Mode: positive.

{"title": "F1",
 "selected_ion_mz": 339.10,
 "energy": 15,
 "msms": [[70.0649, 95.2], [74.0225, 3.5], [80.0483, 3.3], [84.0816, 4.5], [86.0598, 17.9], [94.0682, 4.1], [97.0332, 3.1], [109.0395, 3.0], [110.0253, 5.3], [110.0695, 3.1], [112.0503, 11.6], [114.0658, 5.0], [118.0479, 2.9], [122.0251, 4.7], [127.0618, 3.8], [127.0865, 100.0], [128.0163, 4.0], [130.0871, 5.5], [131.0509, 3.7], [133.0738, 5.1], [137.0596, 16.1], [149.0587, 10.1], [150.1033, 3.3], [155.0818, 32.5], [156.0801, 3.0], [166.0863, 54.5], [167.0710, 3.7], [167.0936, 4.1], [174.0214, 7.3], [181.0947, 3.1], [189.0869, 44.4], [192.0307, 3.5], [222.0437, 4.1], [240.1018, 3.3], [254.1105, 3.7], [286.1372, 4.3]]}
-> Low-mass fragments fit 127.0865 C6H11N2O+, 86.0598 C4H8NO+, 70.0649 C4H8N+. Possible markers: 70.0649 (proline immonium). No confident formula. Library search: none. Observed at 1.4 min.

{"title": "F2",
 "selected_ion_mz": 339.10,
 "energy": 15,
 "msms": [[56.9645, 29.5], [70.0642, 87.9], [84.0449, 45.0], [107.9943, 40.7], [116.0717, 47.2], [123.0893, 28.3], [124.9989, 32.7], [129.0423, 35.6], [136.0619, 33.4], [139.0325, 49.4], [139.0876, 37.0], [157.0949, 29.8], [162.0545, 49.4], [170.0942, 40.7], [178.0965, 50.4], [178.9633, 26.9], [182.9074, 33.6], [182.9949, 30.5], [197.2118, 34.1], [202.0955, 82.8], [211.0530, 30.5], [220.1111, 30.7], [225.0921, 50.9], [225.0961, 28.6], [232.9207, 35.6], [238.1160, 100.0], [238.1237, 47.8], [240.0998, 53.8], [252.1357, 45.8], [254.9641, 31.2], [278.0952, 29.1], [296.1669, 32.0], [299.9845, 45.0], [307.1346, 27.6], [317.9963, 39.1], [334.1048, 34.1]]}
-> Low-mass fragments fit 84.0449 C4H6NO+, 70.0642 C4H8N+. Possible markers: 84.0449 (glutamate or glutamine fragment), 70.0642 (proline immonium). No confident formula. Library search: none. Observed at 2.2 min.

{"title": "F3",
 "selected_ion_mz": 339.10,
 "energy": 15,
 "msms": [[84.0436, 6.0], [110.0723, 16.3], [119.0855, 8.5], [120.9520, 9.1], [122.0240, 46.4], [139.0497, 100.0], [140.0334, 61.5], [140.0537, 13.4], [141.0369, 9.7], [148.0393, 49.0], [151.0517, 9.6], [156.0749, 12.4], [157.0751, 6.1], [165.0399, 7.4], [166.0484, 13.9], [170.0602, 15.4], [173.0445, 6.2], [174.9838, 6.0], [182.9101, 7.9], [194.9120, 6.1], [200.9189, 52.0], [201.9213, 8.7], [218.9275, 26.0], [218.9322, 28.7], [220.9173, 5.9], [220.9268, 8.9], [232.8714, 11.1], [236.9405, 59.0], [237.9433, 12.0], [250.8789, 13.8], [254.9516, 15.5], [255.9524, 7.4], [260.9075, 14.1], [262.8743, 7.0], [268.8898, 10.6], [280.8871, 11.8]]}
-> Low-mass fragments fit 157.0751 C10H9N2+, 140.0334 C6H6NO3+, 119.0855 C9H11+, 84.0436 C4H6NO+. No confident formula. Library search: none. Observed at 2.7 min.

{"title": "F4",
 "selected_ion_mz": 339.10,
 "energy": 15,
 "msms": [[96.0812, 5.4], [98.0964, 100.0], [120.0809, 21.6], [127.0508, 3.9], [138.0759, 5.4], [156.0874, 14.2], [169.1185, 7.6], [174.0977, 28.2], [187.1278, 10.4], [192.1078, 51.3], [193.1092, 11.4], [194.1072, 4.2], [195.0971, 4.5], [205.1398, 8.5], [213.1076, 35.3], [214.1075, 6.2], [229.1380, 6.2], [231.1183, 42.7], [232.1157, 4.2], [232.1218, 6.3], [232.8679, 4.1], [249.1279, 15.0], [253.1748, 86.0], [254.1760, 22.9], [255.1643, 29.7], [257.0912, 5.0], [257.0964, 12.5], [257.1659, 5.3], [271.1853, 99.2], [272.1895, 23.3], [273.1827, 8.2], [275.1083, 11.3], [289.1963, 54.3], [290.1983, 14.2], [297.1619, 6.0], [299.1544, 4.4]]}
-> Low-mass fragments fit 120.0809 C8H10N+, 98.0964 C6H12N+, 96.0812 C6H10N+. Possible markers: 120.0809 (phenylalanine immonium). No confident formula. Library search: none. Observed at 5.7 min.

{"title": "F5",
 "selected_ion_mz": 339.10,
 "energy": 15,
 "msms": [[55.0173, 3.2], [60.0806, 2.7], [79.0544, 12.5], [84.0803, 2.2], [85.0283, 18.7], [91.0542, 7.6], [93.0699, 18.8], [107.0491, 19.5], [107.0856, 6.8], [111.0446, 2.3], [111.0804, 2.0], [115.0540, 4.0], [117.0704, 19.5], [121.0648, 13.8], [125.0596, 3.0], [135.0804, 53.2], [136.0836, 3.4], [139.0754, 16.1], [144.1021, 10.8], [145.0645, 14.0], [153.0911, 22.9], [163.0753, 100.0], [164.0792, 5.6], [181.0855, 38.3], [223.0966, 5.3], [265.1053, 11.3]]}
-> Low-mass fragments fit 144.1021 C7H14NO2+, 135.0804 C9H11O+, 121.0648 C8H9O+, 117.0704 C9H9+, 107.0856 C8H11+, 107.0491 C7H7O+, 93.0699 C7H9+, 91.0542 C7H7+, 85.0283 C4H5O2+, 79.0544 C6H7+. Possible markers: 85.0283 (the acylcarnitine marker). No confident formula. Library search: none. Observed at 6.8 min.

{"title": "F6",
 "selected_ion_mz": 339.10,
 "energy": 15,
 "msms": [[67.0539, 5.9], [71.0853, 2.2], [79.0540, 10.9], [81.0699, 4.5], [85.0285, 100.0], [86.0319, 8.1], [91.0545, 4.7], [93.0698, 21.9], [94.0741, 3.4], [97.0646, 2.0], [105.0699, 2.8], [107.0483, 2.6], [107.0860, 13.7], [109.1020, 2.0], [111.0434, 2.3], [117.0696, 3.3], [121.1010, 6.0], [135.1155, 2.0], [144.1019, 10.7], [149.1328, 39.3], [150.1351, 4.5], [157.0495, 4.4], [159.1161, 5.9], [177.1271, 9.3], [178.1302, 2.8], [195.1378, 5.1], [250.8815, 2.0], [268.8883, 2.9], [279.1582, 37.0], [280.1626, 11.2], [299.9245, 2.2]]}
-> Low-mass fragments fit 159.1161 C12H15+, 149.1328 C11H17+, 144.1019 C7H14NO2+, 121.1010 C9H13+, 107.0860 C8H11+, 93.0698 C7H9+, 85.0285 C4H5O2+, 79.0540 C6H7+, 67.0539 C5H7+. No confident formula. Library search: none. Observed at 8.7 min.

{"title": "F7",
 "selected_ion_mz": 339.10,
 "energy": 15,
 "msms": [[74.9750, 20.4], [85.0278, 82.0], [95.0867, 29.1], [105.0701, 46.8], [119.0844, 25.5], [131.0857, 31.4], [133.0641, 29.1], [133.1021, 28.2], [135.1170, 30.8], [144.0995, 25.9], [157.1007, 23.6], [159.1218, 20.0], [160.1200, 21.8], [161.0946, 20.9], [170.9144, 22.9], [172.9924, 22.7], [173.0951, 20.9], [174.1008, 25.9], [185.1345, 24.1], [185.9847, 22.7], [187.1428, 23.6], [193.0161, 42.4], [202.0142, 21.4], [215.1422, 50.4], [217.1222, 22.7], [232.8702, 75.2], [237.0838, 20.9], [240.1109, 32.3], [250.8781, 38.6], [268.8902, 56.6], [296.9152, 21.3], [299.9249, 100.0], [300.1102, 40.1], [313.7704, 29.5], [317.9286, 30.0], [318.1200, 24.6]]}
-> Low-mass fragments fit 157.1007 C12H13+, 135.1170 C10H15+, 131.0857 C10H11+, 119.0844 C9H11+, 105.0701 C8H9+, 85.0278 C4H5O2+. No confident formula. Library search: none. Observed at 9.6 min.

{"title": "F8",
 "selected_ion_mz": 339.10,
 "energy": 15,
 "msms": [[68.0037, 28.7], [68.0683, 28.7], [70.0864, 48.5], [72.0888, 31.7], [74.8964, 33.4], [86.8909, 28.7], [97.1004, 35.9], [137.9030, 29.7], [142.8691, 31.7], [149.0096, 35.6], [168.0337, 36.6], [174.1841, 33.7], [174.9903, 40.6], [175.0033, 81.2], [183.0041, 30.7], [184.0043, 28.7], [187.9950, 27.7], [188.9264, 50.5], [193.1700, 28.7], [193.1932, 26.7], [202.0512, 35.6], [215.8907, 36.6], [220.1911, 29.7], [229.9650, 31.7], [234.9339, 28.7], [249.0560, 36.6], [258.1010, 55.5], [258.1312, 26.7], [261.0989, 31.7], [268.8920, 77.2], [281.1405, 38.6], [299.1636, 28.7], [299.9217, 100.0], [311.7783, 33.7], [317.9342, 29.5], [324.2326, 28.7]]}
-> Low-mass fragments fit 97.1004 C7H13+. No confident formula. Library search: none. Observed at 11.1 min.

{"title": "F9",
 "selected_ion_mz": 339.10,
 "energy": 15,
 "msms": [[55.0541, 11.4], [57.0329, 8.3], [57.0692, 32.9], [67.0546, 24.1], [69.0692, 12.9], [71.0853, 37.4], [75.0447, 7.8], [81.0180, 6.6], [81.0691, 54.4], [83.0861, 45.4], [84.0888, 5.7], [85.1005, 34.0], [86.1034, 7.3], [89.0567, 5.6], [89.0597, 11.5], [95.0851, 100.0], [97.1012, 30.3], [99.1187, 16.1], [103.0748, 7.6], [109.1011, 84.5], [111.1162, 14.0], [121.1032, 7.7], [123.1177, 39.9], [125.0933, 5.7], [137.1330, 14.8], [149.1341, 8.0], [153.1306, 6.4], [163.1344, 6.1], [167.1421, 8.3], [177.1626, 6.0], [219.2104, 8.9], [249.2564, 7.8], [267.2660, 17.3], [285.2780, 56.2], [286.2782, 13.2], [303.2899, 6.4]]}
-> Low-mass fragments fit 137.1330 C10H17+, 111.1162 C8H15+, 109.1011 C8H13+, 97.1012 C7H13+, 95.0851 C7H11+, 89.0597 C4H9O2+, 85.1005 C6H13+, 83.0861 C6H11+, 81.0691 C6H9+, 75.0447 C3H7O2+, 71.0853 C5H11+, 69.0692 C5H9+, 67.0546 C5H7+, 57.0692 C4H9+, 57.0329 C3H5O+, 55.0541 C4H7+. No confident formula. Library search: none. Observed at 12.1 min.

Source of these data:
MS platform: Waters SYNAPT G2-S
